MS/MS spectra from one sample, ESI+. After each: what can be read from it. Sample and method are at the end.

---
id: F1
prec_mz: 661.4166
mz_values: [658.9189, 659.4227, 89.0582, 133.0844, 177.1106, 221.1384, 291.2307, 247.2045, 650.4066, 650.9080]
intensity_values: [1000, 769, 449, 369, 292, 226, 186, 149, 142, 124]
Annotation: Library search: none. No confident formula. By mass alone: 89.0582 C4H9O2+. Often a marker: 89.0582 (polyethylene glycol unit); isomers are possible. tR 6.3 min.

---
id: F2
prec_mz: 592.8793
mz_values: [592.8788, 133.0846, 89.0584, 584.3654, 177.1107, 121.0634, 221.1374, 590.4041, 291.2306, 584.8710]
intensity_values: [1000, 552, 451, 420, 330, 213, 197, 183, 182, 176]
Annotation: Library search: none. No confident formula. By mass alone: 89.0584 C4H9O2+. Often a marker: 89.0584 (polyethylene glycol unit); isomers are possible. tR 6.3 min.

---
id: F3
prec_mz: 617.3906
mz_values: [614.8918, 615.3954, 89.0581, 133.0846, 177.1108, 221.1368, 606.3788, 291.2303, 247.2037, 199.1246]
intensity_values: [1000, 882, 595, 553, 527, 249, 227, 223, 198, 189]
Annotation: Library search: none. No confident formula. By mass alone: 89.0581 C4H9O2+. Often a marker: 89.0581 (polyethylene glycol unit); isomers are possible. tR 6.3 min.

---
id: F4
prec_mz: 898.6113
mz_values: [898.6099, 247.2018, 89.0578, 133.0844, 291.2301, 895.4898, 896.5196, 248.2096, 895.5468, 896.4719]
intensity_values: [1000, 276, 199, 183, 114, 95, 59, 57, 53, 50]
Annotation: Best ion formula, uncertain: C45H88NO16+. tR 6.3 min.

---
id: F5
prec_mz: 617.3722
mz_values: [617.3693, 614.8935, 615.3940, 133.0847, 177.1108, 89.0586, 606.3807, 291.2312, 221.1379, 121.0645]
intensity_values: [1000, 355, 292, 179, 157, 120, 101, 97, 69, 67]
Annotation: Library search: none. No confident formula. By mass alone: 89.0586 C4H9O2+. Often a marker: 89.0586 (polyethylene glycol unit); isomers are possible. tR 6.3 min.

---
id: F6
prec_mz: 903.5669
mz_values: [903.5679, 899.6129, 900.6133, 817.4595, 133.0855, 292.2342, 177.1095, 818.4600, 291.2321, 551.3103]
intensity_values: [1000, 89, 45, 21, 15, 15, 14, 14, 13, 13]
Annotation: Best ion formula, uncertain: C45H84NaO16+. This ion alone may not settle the call. tR 6.3 min.

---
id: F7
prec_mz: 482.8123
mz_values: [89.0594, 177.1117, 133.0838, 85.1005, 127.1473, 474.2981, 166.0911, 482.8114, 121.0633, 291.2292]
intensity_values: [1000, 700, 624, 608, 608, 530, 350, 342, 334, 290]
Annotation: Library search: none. No confident formula. By mass alone: 127.1473 C9H19+, 89.0594 C4H9O2+, 85.1005 C6H13+. Often a marker: 89.0594 (polyethylene glycol unit); isomers are possible. tR 6.3 min.

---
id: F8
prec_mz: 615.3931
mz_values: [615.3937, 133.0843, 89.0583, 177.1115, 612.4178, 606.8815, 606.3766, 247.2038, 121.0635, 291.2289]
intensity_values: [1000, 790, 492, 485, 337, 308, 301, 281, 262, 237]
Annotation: Best ion formula, uncertain: C29H59O13+. This scan alone may not settle the call. tR 6.3 min.

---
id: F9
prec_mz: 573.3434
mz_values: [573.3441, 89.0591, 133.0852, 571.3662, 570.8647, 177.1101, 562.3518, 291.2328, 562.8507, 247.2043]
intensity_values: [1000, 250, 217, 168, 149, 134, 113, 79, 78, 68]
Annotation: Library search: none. No confident formula. By mass alone: 89.0591 C4H9O2+. Often a marker: 89.0591 (polyethylene glycol unit); isomers are possible. tR 6.3 min.

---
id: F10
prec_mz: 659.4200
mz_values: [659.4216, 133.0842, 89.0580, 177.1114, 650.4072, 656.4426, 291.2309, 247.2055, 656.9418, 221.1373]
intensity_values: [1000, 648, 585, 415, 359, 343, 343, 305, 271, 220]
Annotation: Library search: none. No confident formula. By mass alone: 89.0580 C4H9O2+. Often a marker: 89.0580 (polyethylene glycol unit); isomers are possible. tR 6.3 min.

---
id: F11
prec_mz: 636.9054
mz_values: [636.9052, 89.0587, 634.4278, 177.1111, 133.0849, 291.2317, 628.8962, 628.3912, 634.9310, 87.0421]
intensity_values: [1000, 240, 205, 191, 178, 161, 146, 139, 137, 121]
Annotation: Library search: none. No confident formula. By mass alone: 89.0587 C4H9O2+, 87.0421 C4H7O2+. Often a marker: 89.0587 (polyethylene glycol unit); isomers are possible. tR 6.3 min.

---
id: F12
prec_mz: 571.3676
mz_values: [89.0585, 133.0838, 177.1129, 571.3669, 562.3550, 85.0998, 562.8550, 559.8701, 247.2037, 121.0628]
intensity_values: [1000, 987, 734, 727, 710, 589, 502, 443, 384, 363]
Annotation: The ion is C27H55O12+. This scan alone may not settle the call. tR 6.3 min.

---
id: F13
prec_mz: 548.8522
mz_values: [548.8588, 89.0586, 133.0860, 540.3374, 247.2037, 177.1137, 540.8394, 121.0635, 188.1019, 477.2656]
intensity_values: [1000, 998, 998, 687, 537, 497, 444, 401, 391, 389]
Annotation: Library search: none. No confident formula. By mass alone: 89.0586 C4H9O2+. Often a marker: 89.0586 (polyethylene glycol unit); isomers are possible. tR 6.3 min.

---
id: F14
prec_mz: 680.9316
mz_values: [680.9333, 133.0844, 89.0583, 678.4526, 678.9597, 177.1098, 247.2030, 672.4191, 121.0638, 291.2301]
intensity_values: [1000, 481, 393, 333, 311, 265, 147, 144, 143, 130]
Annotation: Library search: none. No confident formula. By mass alone: 89.0583 C4H9O2+. Often a marker: 89.0583 (polyethylene glycol unit); isomers are possible. tR 6.3 min.

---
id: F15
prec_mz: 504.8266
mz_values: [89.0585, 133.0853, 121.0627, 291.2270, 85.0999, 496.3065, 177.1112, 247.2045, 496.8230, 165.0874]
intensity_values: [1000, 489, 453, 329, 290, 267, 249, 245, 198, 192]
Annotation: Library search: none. No confident formula. By mass alone: 89.0585 C4H9O2+, 85.0999 C6H13+. Often a marker: 89.0585 (polyethylene glycol unit); isomers are possible. tR 6.3 min.

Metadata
Sample origin: Homo sapiens
Instrument: maXis impact HD
Method: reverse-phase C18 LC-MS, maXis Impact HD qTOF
Material: stool (fecal swab)
Extract: 90% ethanol-water
Data set: American Gut Phase 1 - Metabolomics
Repository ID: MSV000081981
